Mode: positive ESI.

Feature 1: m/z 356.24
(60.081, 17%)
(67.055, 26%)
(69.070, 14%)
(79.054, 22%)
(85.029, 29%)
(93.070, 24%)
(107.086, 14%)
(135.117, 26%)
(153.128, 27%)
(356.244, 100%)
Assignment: Small ions: 153.128 C10H17O+, 135.117 C10H15+, 107.086 C8H11+, 93.070 C7H9+, 85.029 C4H5O2+, 79.054 C6H7+, 69.070 C5H9+, 67.055 C5H7+, 60.081 C3H10N+. Often a marker: 85.029 (the acylcarnitine marker); isomers are possible. Formula: undetermined. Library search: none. Elutes at 4.6 min.

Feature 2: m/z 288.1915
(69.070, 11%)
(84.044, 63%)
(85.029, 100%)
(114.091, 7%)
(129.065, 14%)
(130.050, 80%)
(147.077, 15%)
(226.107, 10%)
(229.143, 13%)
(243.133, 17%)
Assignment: Small ions: 147.077 C5H11N2O3+, 130.050 C5H8NO3+, 114.091 C6H12NO+, 85.029 C4H5O2+, 84.044 C4H6NO+, 69.070 C5H9+. Often a marker: 84.044 (glutamate or glutamine fragment); isomers are possible. Formula: undetermined. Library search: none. Elutes at 4.6 min.

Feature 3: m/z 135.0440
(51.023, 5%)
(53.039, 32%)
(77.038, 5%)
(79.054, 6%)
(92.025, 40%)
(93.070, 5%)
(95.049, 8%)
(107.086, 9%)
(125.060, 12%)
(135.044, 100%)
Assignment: Small ions: 95.049 C6H7O+, 79.054 C6H7+, 77.038 C6H5+, 53.039 C4H5+, 51.023 C4H3+. Formula: undetermined. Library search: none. Elutes at 4.6 min.

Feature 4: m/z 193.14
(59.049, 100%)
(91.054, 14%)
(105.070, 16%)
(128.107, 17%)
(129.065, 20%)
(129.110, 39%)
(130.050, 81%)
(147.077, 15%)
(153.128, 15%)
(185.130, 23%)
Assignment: Formula: undetermined. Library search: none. Elutes at 4.6 min.

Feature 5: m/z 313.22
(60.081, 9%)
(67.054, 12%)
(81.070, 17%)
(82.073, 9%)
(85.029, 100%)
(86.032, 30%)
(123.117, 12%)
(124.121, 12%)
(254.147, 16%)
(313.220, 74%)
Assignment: Best ion formula, uncertain: C17H30NO4+. The selected precursor is its M+1 isotope peak. Elutes at 4.6 min.

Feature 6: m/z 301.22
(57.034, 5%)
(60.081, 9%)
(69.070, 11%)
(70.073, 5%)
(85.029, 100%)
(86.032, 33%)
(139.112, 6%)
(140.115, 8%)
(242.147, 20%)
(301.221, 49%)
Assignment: Best ion formula, uncertain: C16H30NO4+. The selected precursor is its M+1 isotope peak. Elutes at 4.6 min.

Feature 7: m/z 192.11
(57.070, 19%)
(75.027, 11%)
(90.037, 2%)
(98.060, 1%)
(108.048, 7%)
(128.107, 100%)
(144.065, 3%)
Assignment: Small ions: 128.107 C7H14NO+, 57.070 C4H9+. Formula: undetermined. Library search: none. Elutes at 4.6 min.

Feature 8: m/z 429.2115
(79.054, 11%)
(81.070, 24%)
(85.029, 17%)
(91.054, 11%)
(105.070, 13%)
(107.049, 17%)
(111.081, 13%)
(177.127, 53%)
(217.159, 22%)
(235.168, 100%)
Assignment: Small ions: 111.081 C7H11O+, 105.070 C8H9+, 91.054 C7H7+, 85.029 C4H5O2+, 81.070 C6H9+, 79.054 C6H7+. Formula: undetermined. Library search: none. Elutes at 4.6 min.

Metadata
Source: Homo sapiens
Instrument: Q Exactive
Run details: material: urine; smoking: NonSmoker; clinical group: resistant hypertension patients; extract: chloroform/methanol/water (1:3:1); method: pHILIC, Q Exactive, positive mode MS/MS
Study: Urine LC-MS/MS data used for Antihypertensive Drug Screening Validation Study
